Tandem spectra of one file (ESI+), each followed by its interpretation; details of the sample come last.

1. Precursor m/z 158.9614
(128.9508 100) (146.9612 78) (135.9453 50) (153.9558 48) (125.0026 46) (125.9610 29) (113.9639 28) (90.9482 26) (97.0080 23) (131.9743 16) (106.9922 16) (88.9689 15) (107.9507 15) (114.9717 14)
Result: Likely inorganic or metal-containing ion. RT = 2.3 min

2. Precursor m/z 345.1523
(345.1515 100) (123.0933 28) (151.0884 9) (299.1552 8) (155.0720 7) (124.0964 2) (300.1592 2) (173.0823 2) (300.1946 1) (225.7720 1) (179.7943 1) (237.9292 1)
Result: Ion formula C14H26NaO8+; adduct and structure open. Another ion of the same compound would help confirm this. RT = 2.3 min

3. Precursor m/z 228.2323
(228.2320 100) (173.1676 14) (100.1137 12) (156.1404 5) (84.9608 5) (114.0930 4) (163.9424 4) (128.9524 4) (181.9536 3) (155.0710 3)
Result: Best ion formula, uncertain: C14H30NO+. RT = 2.3 min

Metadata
Acquired on: Q Exactive
Preparation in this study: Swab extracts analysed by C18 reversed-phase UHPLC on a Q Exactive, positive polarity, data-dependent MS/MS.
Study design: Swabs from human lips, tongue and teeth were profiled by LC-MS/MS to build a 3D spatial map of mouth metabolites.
Method: C18 RP-UHPLC, Q Exactive, positive mode
Run type: standard
Study: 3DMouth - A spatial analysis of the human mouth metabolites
